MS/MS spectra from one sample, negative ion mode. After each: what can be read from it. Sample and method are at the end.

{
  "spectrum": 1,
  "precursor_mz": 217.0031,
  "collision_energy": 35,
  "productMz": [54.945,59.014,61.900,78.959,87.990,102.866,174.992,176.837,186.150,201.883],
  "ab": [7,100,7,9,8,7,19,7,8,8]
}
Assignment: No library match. Formula candidates: C4H11O6P2- 0.17. Precursor loses C2H2O to 174.992. Eluted at 7.0 min.

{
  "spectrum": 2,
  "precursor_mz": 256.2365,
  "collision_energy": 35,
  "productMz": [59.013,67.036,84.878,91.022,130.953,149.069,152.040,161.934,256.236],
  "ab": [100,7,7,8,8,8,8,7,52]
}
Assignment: Likely formula C16H32O2 ([M-H]-, ion C16H31O2-). What was isolated is the M+1 isotope of that ion. Eluted at 7.0 min.

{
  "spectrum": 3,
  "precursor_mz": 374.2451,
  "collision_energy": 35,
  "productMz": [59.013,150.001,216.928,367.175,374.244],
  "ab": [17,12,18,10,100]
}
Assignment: Ion formula probably C21H32N3O3-. Another ion of the same compound would help confirm this. Eluted at 7.0 min.

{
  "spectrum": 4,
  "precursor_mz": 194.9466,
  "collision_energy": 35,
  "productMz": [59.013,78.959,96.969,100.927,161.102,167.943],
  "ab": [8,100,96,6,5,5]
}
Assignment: Probably not a sample metabolite as such: salt cluster ion, C2H5O6PK-. Eluted at 7.0 min.

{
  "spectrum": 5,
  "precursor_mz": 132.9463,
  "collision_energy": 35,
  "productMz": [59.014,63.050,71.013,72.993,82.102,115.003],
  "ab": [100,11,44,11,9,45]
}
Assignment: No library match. No formula scored well. Eluted at 7.0 min.

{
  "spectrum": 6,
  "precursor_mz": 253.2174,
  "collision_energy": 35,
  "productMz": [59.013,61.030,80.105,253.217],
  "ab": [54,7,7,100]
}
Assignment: Likely formula C16H30O2 ([M-H]-, ion C16H29O2-). Eluted at 7.0 min.
Candidates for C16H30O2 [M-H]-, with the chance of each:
  11Z-Tetradecenyl acetate, CCC=CCCCCCCCCCCOC(C)=O (0.25)
  none of these (0.75)
Fragment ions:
  59.013: C2H3O2-
  253.217: C16H29O2- precursor

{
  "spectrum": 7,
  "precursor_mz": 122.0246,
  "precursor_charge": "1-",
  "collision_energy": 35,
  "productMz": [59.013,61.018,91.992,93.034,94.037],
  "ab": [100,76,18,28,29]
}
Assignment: The ion is C6H4NO2-. A better scan would help confirm this. Eluted at 7.0 min.

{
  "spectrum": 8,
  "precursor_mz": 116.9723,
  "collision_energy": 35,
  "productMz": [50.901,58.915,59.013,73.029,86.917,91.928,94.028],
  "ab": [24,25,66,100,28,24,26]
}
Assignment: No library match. No formula scored well. The spectrum may be mixed. Eluted at 7.0 min.

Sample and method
Sample origin: Vibrio cholerae
Mass spectrometer: Thermo Fusion Orbitrap
This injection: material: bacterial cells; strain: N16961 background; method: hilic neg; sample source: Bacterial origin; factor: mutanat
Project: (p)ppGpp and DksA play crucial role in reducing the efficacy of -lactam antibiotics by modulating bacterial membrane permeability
